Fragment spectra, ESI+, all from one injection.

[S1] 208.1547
#1 52.0381:172
#2 59.0500:318 [C3H7O+]
#3 73.0657:396 [C4H9O+]
#4 75.0366:187
#5 86.0529:170
#6 92.0624:180
#7 101.0601:999 [C5H9O2+]
#8 122.1211:183
#9 208.1554:432 [C9H22NO4+ precursor]
-> Ion formula probably C9H22NO4+. Confidence 0.65. RT = 1258 s Energy setting: 35.

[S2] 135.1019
#1 69.0709:28
#2 73.0656:999 [C4H9O+]
#3 87.0564:86
#4 87.0812:24
#5 89.0605:224 [C4H9O2+]
#6 91.0764:24
#7 99.0560:33
#8 101.8528:19
#9 117.0663:104
#10 117.0911:19
-> [M+H]+ of C6H14O3; a weak lead is 2-(2-Ethoxyethoxy)ethanol, CCOCCOCCO or something close to it. Confidence 0.52. RT = 1283 s Energy setting: 35.
Chance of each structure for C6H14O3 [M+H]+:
- 2-(2-Ethoxyethoxy)ethanol, CCOCCOCCO (47%)
- none of these (53%)

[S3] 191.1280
#1 59.0503:442 [C3H7O+]
#2 73.0655:989 [C4H9O+]
#3 83.0347:156
#4 101.0604:999 [C5H9O2+]
#5 141.1324:186
#6 174.0032:350
-> C9H19O4+; most likely C9H18O4 as [M+H]+. No structure assigned. Confidence 0.89. RT = 1286 s Energy setting: 35.

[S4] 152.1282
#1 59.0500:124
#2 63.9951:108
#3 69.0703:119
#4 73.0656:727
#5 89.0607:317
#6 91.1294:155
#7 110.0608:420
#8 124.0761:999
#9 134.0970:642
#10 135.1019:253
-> Ion formula C6H18NO3+; adduct and structure open. RT = 1290 s Energy setting: 35.

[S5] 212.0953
#1 58.0660:9 [C3H8N+]
#2 59.0500:10 [C3H7O+]
#3 72.0816:75 [C4H10N+]
#4 90.0920:189 [C4H12NO+]
#5 123.0115:141 [C3H7O3S+]
#6 168.0693:61 [C5H14NO3S+]
#7 212.0955:999 [C7H18NO4S+ precursor]
-> Ion formula C7H18NO4S+; adduct and structure open. Confidence 1.00. RT = 1293 s Energy setting: 35.
Chance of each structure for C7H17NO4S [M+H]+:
- C[N+](C)(CCO)CCCS(=O)(=O)[O-] (30%)
- none of these (70%)

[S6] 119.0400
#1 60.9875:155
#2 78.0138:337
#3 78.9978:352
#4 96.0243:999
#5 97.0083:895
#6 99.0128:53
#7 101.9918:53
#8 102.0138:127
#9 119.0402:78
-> Probably not a sample metabolite as such: aluminium adduct ion, AlC2H8N2O2+. Confidence 0.83. RT = 1295 s Energy setting: 35.

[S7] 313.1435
#1 91.0549:999 [C7H7+]
#2 140.9547:22
#3 149.0237:312 [C8H5O3+]
#4 156.1867:23
#5 193.1346:46
#6 305.0920:32
-> [M+H]+ of C19H20O4; probably Benzyl butyl phthalate, CCCCOC(=O)c1ccccc1C(=O)OCc1ccccc1 or a near isomer. Confidence 0.86. RT = 1298 s Energy setting: 35.
Chance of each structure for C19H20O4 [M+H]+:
- Benzyl butyl phthalate, CCCCOC(=O)c1ccccc1C(=O)OCc1ccccc1 (86%)
- none of these (14%)

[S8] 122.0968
#1 79.0549:10 [C6H7+]
#2 95.0616:5
#3 107.0735:6
#4 122.0969:999 [C8H12N+ precursor]
-> C8H12N+; most likely C8H11N as [M+H]+. No structure assigned. Confidence 0.78. RT = 1300 s Energy setting: 35.
Chance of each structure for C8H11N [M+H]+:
- 2,5-Xylidine, Cc1ccc(C)c(N)c1 (34%)
- 2,6-Xylidine, Cc1cccc(C)c1N (11%)
- 3,5-Xylidine, Cc1cc(C)cc(N)c1 (10%)
- 2,4,6-Trimethylpyridine, Cc1cc(C)nc(C)c1 (7%)
- none of these (38%)

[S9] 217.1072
#1 69.0709:219 [C5H9+]
#2 83.0500:227 [C5H7O+]
#3 89.0605:129 [C4H9O2+]
#4 101.0608:104 [C5H9O2+]
#5 111.0445:719 [C6H7O2+]
#6 111.1176:151 [C8H15+]
#7 129.0552:164 [C6H9O3+]
#8 155.0707:999 [C8H11O3+]
#9 173.0813:430 [C8H13O4+]
#10 217.1089:146 [C10H17O5+ precursor]
-> [M+H]+ of C10H16O5; a weak lead is Lactone G (AA-DEG), O=C1CCCCC(=O)OCCOCCO1 or something close to it. Confidence 0.66. RT = 1300 s Energy setting: 35.
Chance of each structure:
- Lactone G (AA-DEG), O=C1CCCCC(=O)OCCOCCO1 as [M+H]+ (33%)
- bis(2-hydroxyethyl) hexanedioate, O=C(CCCCC(=O)OCCO)OCCO as [M+H-H2O]+ (7%)
- 6-[2-(2-hydroxyethoxy)ethoxy]-6-oxohexanoic acid, O=C(O)CCCCC(=O)OCCOCCO as [M+H-H2O]+ (6%)
- none of these (54%)

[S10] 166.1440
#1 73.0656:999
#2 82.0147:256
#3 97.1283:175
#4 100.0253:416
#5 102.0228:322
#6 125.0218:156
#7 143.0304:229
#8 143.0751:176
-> C7H20NO3+; most likely C7H16O3 as [M+NH4]+. No structure assigned. Some main peaks are unassigned, so the spectrum may be mixed. RT = 1300 s Energy setting: 35.

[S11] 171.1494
#1 72.0452:355 [C3H6NO+]
#2 83.0864:111 [C6H11+]
#3 89.0716:491 [C3H9N2O+]
#4 100.1127:36
#5 111.0449:29
#6 111.0813:80 [C7H11O+]
#7 125.1078:999 [C7H13N2+]
#8 126.0918:39
#9 171.1497:288 [C9H19N2O+ precursor]
-> C9H19N2O+; most likely C9H18N2O as [M+H]+. No structure assigned. Confidence 0.80. RT = 1303 s Energy setting: 35.

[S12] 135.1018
#1 59.0504:23
#2 69.0708:51 [C5H9+]
#3 73.0656:999 [C4H9O+]
#4 87.0561:90
#5 87.0812:26
#6 89.0604:195 [C4H9O2+]
#7 91.0763:42 [C4H11O2+]
#8 99.0563:31
#9 117.0665:85
#10 117.0920:22
-> [M+H]+ of C6H14O3; a weak lead is 2-(2-Ethoxyethoxy)ethanol, CCOCCOCCO or something close to it. Likely class: Organooxygen compounds. Confidence 0.52. RT = 1305 s Energy setting: 35.
Chance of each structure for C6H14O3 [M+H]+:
- 2-(2-Ethoxyethoxy)ethanol, CCOCCOCCO (47%)
- none of these (53%)

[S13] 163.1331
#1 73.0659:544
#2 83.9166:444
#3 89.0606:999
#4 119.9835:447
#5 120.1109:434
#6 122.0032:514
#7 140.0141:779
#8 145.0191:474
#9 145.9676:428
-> C8H19O3+; most likely C8H18O3 as [M+H]+. No structure assigned. Some main peaks are unassigned, so the spectrum may be mixed. RT = 1329 s Energy setting: 35.

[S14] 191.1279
#1 59.0502:304 [C3H7O+]
#2 73.0656:976 [C4H9O+]
#3 81.1065:156
#4 91.0397:150 [C3H7O3+]
#5 101.0603:999 [C5H9O2+]
-> C9H19O4+; most likely C9H18O4 as [M+H]+. No structure assigned. Confidence 0.79. RT = 1332 s Energy setting: 35.
Chance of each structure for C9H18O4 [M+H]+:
- 1-(1-methoxypropan-2-yloxy)propan-2-yl acetate, COCC(C)OCC(C)OC(C)=O (30%)
- 2-[2-(2-ethoxyethoxy)ethoxymethyl]oxirane, CCOCCOCCOCC1CO1 (15%)
- 2-(2-methoxypropoxy)propyl acetate, COC(C)COC(C)COC(C)=O (5%)
- none of these (50%)

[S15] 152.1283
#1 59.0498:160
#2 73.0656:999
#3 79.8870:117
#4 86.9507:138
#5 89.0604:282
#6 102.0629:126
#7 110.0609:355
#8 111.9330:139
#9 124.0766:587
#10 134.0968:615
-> [M+NH4]+ of C6H14O3; a weak lead is 2-(2-Ethoxyethoxy)ethanol, CCOCCOCCO or something close to it. RT = 1334 s Energy setting: 35.

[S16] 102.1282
#1 58.0661:163 [C3H8N+]
#2 60.0817:149 [C3H10N+]
#3 74.0609:195
#4 74.0973:194 [C4H12N+]
#5 85.0190:89
#6 102.1284:999 [C6H16N+ precursor]
-> Ion formula C6H16N+; adduct and structure open. Confidence 0.92. The spectrum may be mixed. RT = 1337 s Energy setting: 35.

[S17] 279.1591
#1 58.8158:44
#2 67.1464:44
#3 70.8925:45
#4 91.1298:83
#5 118.2158:53
#6 149.0238:999 [C8H5O3+]
#7 154.5132:56
-> Ion formula C16H23O4+; adduct and structure open. A better scan would help confirm this. Confidence 0.90. RT = 1339 s Energy setting: 35.
Chance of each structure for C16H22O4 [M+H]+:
- Dibutyl phthalate, CCCCOC(=O)c1ccccc1C(=O)OCCCC (24%)
- Diisobutyl phthalate, CC(C)COC(=O)c1ccccc1C(=O)OCC(C)C (6%)
- Octyl hydrogen phthalate, CCCCCCCCOC(=O)c1ccccc1C(=O)O (4%)
- none of these (66%)

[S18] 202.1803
#1 62.0612:193 [C2H8NO+]
#2 79.1028:159
#3 102.0920:927 [C5H12NO+]
#4 167.1083:192
#5 202.1806:999 [C11H24NO2+ precursor]
-> [M+H]+ of C11H23NO2; probably 4-Hydroxy-1-(2-hydroxyethyl)-2,2,6,6-tetramethylpiperidine, CC1(C)CC(O)CC(C)(C)N1CCO or a near isomer. Confidence 0.82. RT = 1339 s Energy setting: 35.
Chance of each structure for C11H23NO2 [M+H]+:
- 4-Hydroxy-1-(2-hydroxyethyl)-2,2,6,6-tetramethylpiperidine, CC1(C)CC(O)CC(C)(C)N1CCO (28%)
- none of these (72%)

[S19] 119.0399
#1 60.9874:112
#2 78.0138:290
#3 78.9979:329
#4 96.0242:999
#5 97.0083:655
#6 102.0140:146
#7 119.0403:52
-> Probably not a sample metabolite as such: aluminium adduct ion, AlC2H8N2O2+. Confidence 0.83. RT = 1344 s Energy setting: 35.

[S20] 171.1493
#1 51.0729:30
#2 72.0452:380 [C3H6NO+]
#3 72.0816:30
#4 83.0865:97 [C6H11+]
#5 89.0716:549 [C3H9N2O+]
#6 111.0812:62 [C7H11O+]
#7 125.1078:999 [C7H13N2+]
#8 126.0923:41 [C7H12NO+]
#9 142.9454:37
#10 171.1499:269 [C9H19N2O+ precursor]
-> C9H19N2O+; most likely C9H18N2O as [M+H]+. No structure assigned. Confidence 0.80. RT = 1346 s Energy setting: 35.

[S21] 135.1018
#1 53.9951:24
#2 59.0500:32
#3 69.0707:40
#4 73.0656:999 [C4H9O+]
#5 87.0563:52
#6 87.0813:30
#7 89.0603:163 [C4H9O2+]
#8 117.0667:34
-> [M+H]+ of C6H14O3; a weak lead is 2-(2-Ethoxyethoxy)ethanol, CCOCCOCCO or something close to it. Confidence 0.53. RT = 1348 s Energy setting: 35.
Chance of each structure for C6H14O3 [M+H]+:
- 2-(2-Ethoxyethoxy)ethanol, CCOCCOCCO (47%)
- none of these (53%)

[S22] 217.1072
#1 60.0682:101
#2 69.0708:252 [C5H9+]
#3 78.0392:113
#4 83.0499:155 [C5H7O+]
#5 101.0604:261 [C5H9O2+]
#6 111.0449:663 [C6H7O2+]
#7 129.0548:170 [C6H9O3+]
#8 155.0705:999 [C8H11O3+]
#9 173.0815:376 [C8H13O4+]
-> [M+H]+ of C10H16O5; a weak lead is Lactone G (AA-DEG), O=C1CCCCC(=O)OCCOCCO1 or something close to it. Confidence 0.60. RT = 1373 s Energy setting: 35.
Chance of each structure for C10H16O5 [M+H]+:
- Lactone G (AA-DEG), O=C1CCCCC(=O)OCCOCCO1 (30%)
- none of these (70%)

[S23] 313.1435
#1 83.0103:37
#2 84.9736:36
#3 91.0548:999 [C7H7+]
#4 149.0236:440 [C8H5O3+]
#5 193.1351:85
#6 211.2677:48
#7 248.9079:49
-> [M+H]+ of C19H20O4; probably Benzyl butyl phthalate, CCCCOC(=O)c1ccccc1C(=O)OCc1ccccc1 or a near isomer. Confidence 0.86. RT = 1375 s Energy setting: 35.
Chance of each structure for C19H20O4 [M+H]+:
- Benzyl butyl phthalate, CCCCOC(=O)c1ccccc1C(=O)OCc1ccccc1 (86%)
- none of these (14%)

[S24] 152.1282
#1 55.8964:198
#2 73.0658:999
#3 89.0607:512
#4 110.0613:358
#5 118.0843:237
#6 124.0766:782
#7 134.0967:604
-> [M+NH4]+ of C6H14O3; a weak lead is 2-(2-Ethoxyethoxy)ethanol, CCOCCOCCO or something close to it. RT = 1378 s Energy setting: 35.

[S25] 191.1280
#1 59.0501:551 [C3H7O+]
#2 73.0657:999 [C4H9O+]
#3 101.0606:923 [C5H9O2+]
#4 174.0011:255
#5 174.9873:216
-> C9H19O4+; most likely C9H18O4 as [M+H]+. No structure assigned. Confidence 0.89. RT = 1378 s Energy setting: 35.

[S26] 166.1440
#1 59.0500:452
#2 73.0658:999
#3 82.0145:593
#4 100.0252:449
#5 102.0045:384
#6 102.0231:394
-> C7H20NO3+; most likely C7H16O3 as [M+NH4]+. No structure assigned. Some main peaks are unassigned, so the spectrum may be mixed. RT = 1383 s Energy setting: 35.

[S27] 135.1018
#1 59.0502:26
#2 69.0709:29
#3 71.0700:19
#4 73.0656:999 [C4H9O+]
#5 87.0566:81
#6 89.0604:144 [C4H9O2+]
#7 117.0668:57
#8 132.9439:23
-> [M+H]+ of C6H14O3; a weak lead is 2-(2-Ethoxyethoxy)ethanol, CCOCCOCCO or something close to it. Confidence 0.53. RT = 1393 s Energy setting: 35.
Chance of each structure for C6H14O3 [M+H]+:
- 2-(2-Ethoxyethoxy)ethanol, CCOCCOCCO (47%)
- none of these (53%)

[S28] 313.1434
#1 91.0549:999 [C7H7+]
#2 128.1438:15
#3 149.0237:439 [C8H5O3+]
#4 165.1392:29
#5 178.0686:13
#6 193.1339:114
#7 268.2639:28
-> [M+H]+ of C19H20O4; probably Benzyl butyl phthalate, CCCCOC(=O)c1ccccc1C(=O)OCc1ccccc1 or a near isomer. Confidence 0.86. RT = 1419 s Energy setting: 35.
Chance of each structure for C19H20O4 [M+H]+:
- Benzyl butyl phthalate, CCCCOC(=O)c1ccccc1C(=O)OCc1ccccc1 (86%)
- none of these (14%)

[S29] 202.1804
#1 62.0609:149 [C2H8NO+]
#2 64.0305:21
#3 76.0677:23
#4 102.0920:807 [C5H12NO+]
#5 123.1176:55 [C9H15+]
#6 123.9085:25
#7 146.1174:32
#8 184.9746:26
#9 202.1806:999 [C11H24NO2+ precursor]
-> [M+H]+ of C11H23NO2, probably 4-Hydroxy-1-(2-hydroxyethyl)-2,2,6,6-tetramethylpiperidine, CC1(C)CC(O)CC(C)(C)N1CCO. Confidence 0.78. RT = 1421 s Energy setting: 35.
Chance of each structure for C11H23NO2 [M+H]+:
- 4-Hydroxy-1-(2-hydroxyethyl)-2,2,6,6-tetramethylpiperidine, CC1(C)CC(O)CC(C)(C)N1CCO (78%)
- 1-(2-hydroxyethyl)-2,2,5,6-tetramethylpiperidin-4-ol, CC1C(O)CC(C)(C)N(CCO)C1C (4%)
- 1-(2-hydroxyethyl)-2,2,5,5-tetramethylpiperidin-4-ol, CC1(C)CN(CCO)C(C)(C)CC1O (4%)
- none of these (14%)

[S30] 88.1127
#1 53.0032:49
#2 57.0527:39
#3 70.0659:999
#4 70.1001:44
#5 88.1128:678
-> Ion formula probably C5H14N+. RT = 1421 s Energy setting: 35.

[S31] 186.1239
#1 57.0708:17 [C4H9+]
#2 98.0974:15 [C6H12N+]
#3 107.0863:32
#4 109.0656:20 [C7H9O+]
#5 110.0607:24 [C6H8NO+]
#6 123.1175:27
#7 126.0914:13 [C7H12NO+]
#8 128.0708:12 [C6H10NO2+]
#9 140.1187:49 [C7H14N3+]
#10 186.1243:999 [C8H16N3O2+ precursor]
-> Ion formula probably C8H16N3O2+. The call may need more than this one scan. Confidence 0.76. RT = 1424 s Energy setting: 35.
Chance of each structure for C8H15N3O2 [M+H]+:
- CC(C)C(NC1=NCCN1)C(=O)O (in silico) (10%)
- none of these (90%)

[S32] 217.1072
#1 83.0499:364 [C5H7O+]
#2 101.0607:228 [C5H9O2+]
#3 111.0448:999 [C6H7O2+]
#4 129.0555:196 [C6H9O3+]
#5 155.0710:979 [C8H11O3+]
#6 173.0819:519 [C8H13O4+]
#7 208.9919:144
#8 217.1083:167 [C10H17O5+ precursor]
-> [M+H]+ of C10H16O5; a weak lead is Lactone G (AA-DEG), O=C1CCCCC(=O)OCCOCCO1 or something close to it. Confidence 0.61. RT = 1426 s Energy setting: 35.
Chance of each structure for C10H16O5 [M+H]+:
- Lactone G (AA-DEG), O=C1CCCCC(=O)OCCOCCO1 (30%)
- none of these (70%)

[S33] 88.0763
#1 53.0031:10
#2 70.0659:325 [C4H8N+]
#3 77.0261:10
#4 80.0394:10
#5 88.0764:999 [C4H10NO+ precursor]
-> C4H10NO+; most likely C4H9NO as [M+H]+. No structure assigned. Confidence 0.78. RT = 1427 s Energy setting: 35.
Chance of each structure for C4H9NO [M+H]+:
- 2-(1-Aziridinyl)ethanol, OCCN1CC1 (28%)
- (1-methylaziridin-2-yl)methanol, CN1CC1CO (7%)
- 1-(methylamino)prop-2-en-1-ol, C=CC(O)NC (6%)
- none of these (59%)

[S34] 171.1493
#1 72.0452:506 [C3H6NO+]
#2 83.0862:143 [C6H11+]
#3 89.0716:641 [C3H9N2O+]
#4 111.0808:65 [C7H11O+]
#5 114.0918:89 [C6H12NO+]
#6 125.1078:999 [C7H13N2+]
#7 126.0917:134 [C7H12NO+]
#8 143.1183:106 [C7H15N2O+]
#9 153.1025:61
#10 171.1496:556 [C9H19N2O+ precursor]
-> C9H19N2O+; most likely C9H18N2O as [M+H]+. No structure assigned. Confidence 0.78. RT = 1434 s Energy setting: 35.

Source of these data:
Source: Mus musculus
Acquired on: Thermo Q Exactive Orbitrap
Run details: material: primary NK cells from spleen; treatment: IL-2 and IL-15 stimulation
Study: Primary human and mouse NK cell metabolomics
